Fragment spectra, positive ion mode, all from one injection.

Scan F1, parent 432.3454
0-5%:
118.0861 [C5H12NO2+]
5-30%:
385.3519 384.3481 [C23H46NO3+ loss of C2HNa] 104.0707 [C4H10NO2+]
30-100%:
432.3451 [precursor]
Assignment: C25H47NNaO3+; most likely C25H47NO3 as [M+Na]+. No structure assigned. Another ion of the same compound would help confirm this. Estimated probability 0.86. Elutes at 1037 s.

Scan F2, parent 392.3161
0-5%:
374.3045 [C24H40NO2+ loss of H2O] 182.0819 [C9H12NO3+] 166.0869 [C9H12NO2+] 126.0551 [C6H8NO2+] 114.0550 [C5H8NO2+] 95.0860 [C7H11+]
5-30%:
172.0605 140.0706 [C7H10NO2+] 140.0341 [C6H6NO3+] 128.0705 [C6H10NO2+]
30-100%:
392.3161 [precursor] 154.0498 [C7H8NO3+]
Assignment: C24H42NO3+; most likely C24H41NO3 as [M+H]+. No structure assigned. Estimated probability 0.83. Elutes at 1043 s.

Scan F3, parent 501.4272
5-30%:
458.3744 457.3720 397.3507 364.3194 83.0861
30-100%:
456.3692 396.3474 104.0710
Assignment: Precursor loses C2H7N to 456.3692. By mass alone: 104.0710 C4H10NO2+, 83.0861 C6H11+. Elutes at 1034 s.

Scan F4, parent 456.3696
0-5%:
398.3546 121.1017 105.0738 97.1016 95.0859 83.0855
5-30%:
456.3686 [precursor] 414.3581 [C24H48NO4+ loss of C2H2O] 397.3511 364.3223 [C23H42NO2+ loss of C3H8O3] 293.2848 [C20H37O+]
30-100%:
396.3474 [C24H46NO3+ loss of C2H4O2] 104.0709 [C4H10NO2+]
Assignment: Best ion formula, uncertain: C26H50NO5+. Likely class: Carboxylic acids and derivatives. Estimated probability 0.81. Elutes at 1032 s.

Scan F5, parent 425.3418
0-5%:
213.1280 [C15H17O+] 145.1019 [C11H13+]
5-30%:
394.3185 393.3163 [C28H41O+ loss of CH4O] 384.3472 215.1432 [C15H19O+] 205.1224 [C13H17O2+] 175.1116 [C12H15O+] 174.0997 118.0862
30-100%:
425.3423 [precursor] 173.0959 [C12H13O+] 104.0709
Assignment: Best ion formula, uncertain: C29H45O2+. Estimated probability 0.51. Elutes at 1030 s.

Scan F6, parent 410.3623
0-5%:
378.3365 330.2054 185.1328 140.0707 126.0544 107.0859 95.0855 [C7H11+] 91.0546 [C7H7+]
5-30%:
410.3619 [precursor] 327.2303 312.1970 182.0809 172.0601 161.1326 [C12H17+] 128.0706 [C6H10NO2+] 119.0868 105.0714 93.0702 [C7H9+]
30-100%:
154.0499 118.0864 [C5H12NO2+] 104.0708 [C4H10NO2+]
Assignment: C25H48NO3+; most likely C25H47NO3 as [M+H]+. No structure assigned. Estimated probability 0.89. Elutes at 1044 s.

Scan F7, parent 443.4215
0-5%:
400.3688 366.3365 [C23H44NO2+ loss of C3H11NO] 327.2291 119.0892
5-30%:
441.2969 409.3075 399.3660 104.0706 [C4H10NO2+]
30-100%:
398.3632 [C24H48NO3+ loss of C2H7N] 118.0862 [C5H12NO2+]
Assignment: Best ion formula, uncertain: C26H55N2O3+. Estimated probability 0.50. Elutes at 1054 s.

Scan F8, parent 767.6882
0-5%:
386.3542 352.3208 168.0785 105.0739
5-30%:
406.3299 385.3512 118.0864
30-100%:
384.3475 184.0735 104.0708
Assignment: Possibly a dimer of the ion at 384.3475. By mass alone: 118.0864 C5H12NO2+, 104.0708 C4H10NO2+. Elutes at 1028 s.

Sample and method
Sample origin: Melophlus (sponge)
Study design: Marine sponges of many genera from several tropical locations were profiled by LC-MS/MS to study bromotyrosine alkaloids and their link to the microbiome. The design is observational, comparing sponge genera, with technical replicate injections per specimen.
Extract: dichloromethane-methanol (1:1)
Setting: Guam
Method: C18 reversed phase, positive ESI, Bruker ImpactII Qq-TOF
Material: frozen sponge tissue
Data set: Mass spec data for marine sponges of disparate phylogeny
Tags: Marine sponge, Natural products
